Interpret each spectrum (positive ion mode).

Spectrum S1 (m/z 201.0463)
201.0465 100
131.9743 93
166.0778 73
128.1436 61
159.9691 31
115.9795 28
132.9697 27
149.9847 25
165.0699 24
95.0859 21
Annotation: Losses from the precursor: HCl to 165.0699. RT 4.5 min.

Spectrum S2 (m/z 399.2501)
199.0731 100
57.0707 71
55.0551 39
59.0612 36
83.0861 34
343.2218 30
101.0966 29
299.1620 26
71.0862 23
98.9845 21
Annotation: [M+H]+ of C18H39O7P, probably Tri(butoxyethyl)phosphate, CCCCOCCOP(=O)(OCCOCCCC)OCCOCCCC. Likely class: Organic phosphoric acids and derivatives. Confidence 0.80. RT 5.6 min.
Possible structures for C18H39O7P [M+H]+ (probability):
- Tri(butoxyethyl)phosphate, CCCCOCCOP(=O)(OCCOCCCC)OCCOCCCC (80%)
- tris[2-(2-methylpropoxy)ethyl] phosphate, CC(C)COCCOP(=O)(OCCOCC(C)C)OCCOCC(C)C (4%)
- none of these (16%)
Peak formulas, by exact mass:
- 55.0551 = C4H7+
- 57.0707 = C4H9+ (*CCCC)
- 71.0862 = C5H11+
- 83.0861 = C6H11+
- 98.9845 = H4O4P+
- 101.0966 = C6H13O+ (*CCOCCCC)
- 199.0731 = C6H16O5P+
- 299.1620 = C12H28O6P+ (*OP(=O)(OCCOCCCC)OCCOCCCC)

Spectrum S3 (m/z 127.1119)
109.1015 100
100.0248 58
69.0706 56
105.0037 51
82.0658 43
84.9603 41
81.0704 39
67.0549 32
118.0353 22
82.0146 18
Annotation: Composition C8H15O+; not identified further. Much of the strong signal is not assigned to this ion. RT 2.9 min.

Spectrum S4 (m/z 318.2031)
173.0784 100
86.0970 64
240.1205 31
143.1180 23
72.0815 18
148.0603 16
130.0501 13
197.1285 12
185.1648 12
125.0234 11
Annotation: Best ion formula, uncertain: C14H28N3O5+. A better scan would help confirm this. Confidence 0.63. RT 0.6 min.
Possible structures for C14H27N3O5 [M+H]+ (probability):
- Val-Ile-Ser, CCC(C)C(NC(=O)C(N)C(C)C)C(=O)NC(CO)C(=O)O (7%)
- Val-Leu-Ser, CC(C)CC(NC(=O)C(N)C(C)C)C(=O)NC(CO)C(=O)O (3%)
- Ile-Val-Ser, CCC(C)C(N)C(=O)NC(C(=O)NC(CO)C(=O)O)C(C)C (3%)
- none of these (87%)
Peak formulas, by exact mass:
- 72.0815 = C4H10N+
- 86.0970 = C5H12N+
- 125.0234 = C6H5O3+ loss of C8H23N3O2
- 130.0501 = C5H8NO3+ loss of C9H20N2O2
- 143.1180 = C7H15N2O+ loss of C7H13NO4
- 148.0603 = C5H10NO4+ loss of C9H18N2O
- 185.1648 = C10H21N2O+ loss of C4H7NO4
- 197.1285 = C10H17N2O2+ loss of C4H11NO3

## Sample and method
Source: Homo sapiens
Instrument: Q Exactive
Study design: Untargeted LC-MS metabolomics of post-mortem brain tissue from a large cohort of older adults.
Material: brain tissue
Study: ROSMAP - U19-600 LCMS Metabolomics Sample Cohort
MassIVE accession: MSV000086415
